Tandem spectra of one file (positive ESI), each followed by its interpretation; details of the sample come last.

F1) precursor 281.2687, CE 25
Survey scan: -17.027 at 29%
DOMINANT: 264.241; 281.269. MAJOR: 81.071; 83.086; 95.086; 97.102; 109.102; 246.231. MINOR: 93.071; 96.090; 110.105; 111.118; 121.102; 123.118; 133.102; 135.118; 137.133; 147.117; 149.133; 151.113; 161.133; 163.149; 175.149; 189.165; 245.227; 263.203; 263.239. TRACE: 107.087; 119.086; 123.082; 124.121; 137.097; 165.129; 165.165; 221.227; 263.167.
Composition C18H34NO+; not identified further. The selected precursor is its M+1 isotope peak. Estimated probability 0.98. Retention time: 3.1 min.

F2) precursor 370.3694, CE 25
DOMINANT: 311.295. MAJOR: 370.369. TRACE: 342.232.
Composition C23H48NO2+; not identified further. This scan alone may not settle the call. Retention time: 3.1 min.

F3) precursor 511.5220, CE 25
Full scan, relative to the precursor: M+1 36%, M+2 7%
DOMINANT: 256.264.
Composition C32H67N2O2+; not identified further. Retention time: 3.1 min.

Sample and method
MS platform: Thermo Q Exactive Plus Orbitrap
Method: positive mode, reversed phase C18
Run type: pooled QC
Sample: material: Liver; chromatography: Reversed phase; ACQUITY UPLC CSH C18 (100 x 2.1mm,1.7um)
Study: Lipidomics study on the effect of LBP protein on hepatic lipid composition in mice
